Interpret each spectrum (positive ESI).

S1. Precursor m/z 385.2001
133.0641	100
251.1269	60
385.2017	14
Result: Fragment formulas: 251.1269 C14H19O4+, 133.0641 C9H9O+. Likely formula C23H28O5 ([M+H]+, ion C23H29O5+). (p = 0.86). RT 0.9 min.

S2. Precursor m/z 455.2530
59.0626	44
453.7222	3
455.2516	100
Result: Best ion formula, uncertain: C26H35N2O5+. This ion alone may not settle the call. RT 0.9 min.

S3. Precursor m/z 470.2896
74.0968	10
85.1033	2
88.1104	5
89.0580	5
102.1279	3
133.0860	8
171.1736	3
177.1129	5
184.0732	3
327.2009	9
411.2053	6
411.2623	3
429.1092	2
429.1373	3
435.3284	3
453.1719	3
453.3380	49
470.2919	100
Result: Small ions: 133.0860 C6H13O3+, 102.1279 C6H16N+, 74.0968 C4H12N+. Formula: undetermined. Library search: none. RT 1.0 min.

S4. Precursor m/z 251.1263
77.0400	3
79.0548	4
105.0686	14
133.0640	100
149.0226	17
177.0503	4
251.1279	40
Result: Neutral losses: C6H10O4 to 105.0686. Likely formula C14H18O4 ([M+H]+, ion C14H19O4+). Likely class: Benzene and substituted derivatives. (p = 0.81). RT 0.9 min.

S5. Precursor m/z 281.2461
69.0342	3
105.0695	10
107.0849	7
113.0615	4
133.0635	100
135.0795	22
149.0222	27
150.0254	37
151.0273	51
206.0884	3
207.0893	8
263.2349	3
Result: Small ions: 107.0849 C8H11+. Formula: undetermined. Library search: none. RT 0.9 min.

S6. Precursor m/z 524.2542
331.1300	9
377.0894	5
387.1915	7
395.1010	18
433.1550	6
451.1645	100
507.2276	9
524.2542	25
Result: Formula: undetermined. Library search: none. RT 1.0 min.

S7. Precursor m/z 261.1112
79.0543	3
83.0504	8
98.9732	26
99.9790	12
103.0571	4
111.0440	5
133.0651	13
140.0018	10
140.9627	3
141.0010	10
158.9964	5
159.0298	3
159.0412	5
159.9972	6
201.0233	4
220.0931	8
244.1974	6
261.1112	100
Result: Ion formula C15H17O4+; adduct and structure open. A better scan would help confirm this. RT 1.0 min.

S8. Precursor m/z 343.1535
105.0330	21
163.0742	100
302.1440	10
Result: Fragments: 163.0742 C10H11O2+, 105.0330 C7H5O+. [M+H]+ of C20H22O5; best candidate, uncertain: Di(propylene glycol) dibenzoate, CC(COCC(C)OC(=O)c1ccccc1)OC(=O)c1ccccc1. (p = 0.69). RT 0.9 min.
Ranked candidates for C20H22O5 [M+H]+: 69% Di(propylene glycol) dibenzoate, CC(COCC(C)OC(=O)c1ccccc1)OC(=O)c1ccccc1; 9% 2-(2-benzoyloxypropoxy)propyl benzoate, CC(COC(=O)c1ccccc1)OCC(C)OC(=O)c1ccccc1; 8% 3-(3-benzoyloxypropoxy)propyl benzoate, O=C(OCCCOCCCOC(=O)c1ccccc1)c1ccccc1; 8% 2-(1-benzoyloxypropan-2-yloxy)propyl benzoate, CC(COC(=O)c1ccccc1)OC(C)COC(=O)c1ccccc1; 6% other

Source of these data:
Organism or sample type: Mus musculus
Time: 24 weeks of age
Treatment: high-fat diet, diet reversed to control
Strain: C57BL/6
Material: sciatic nerve
Study: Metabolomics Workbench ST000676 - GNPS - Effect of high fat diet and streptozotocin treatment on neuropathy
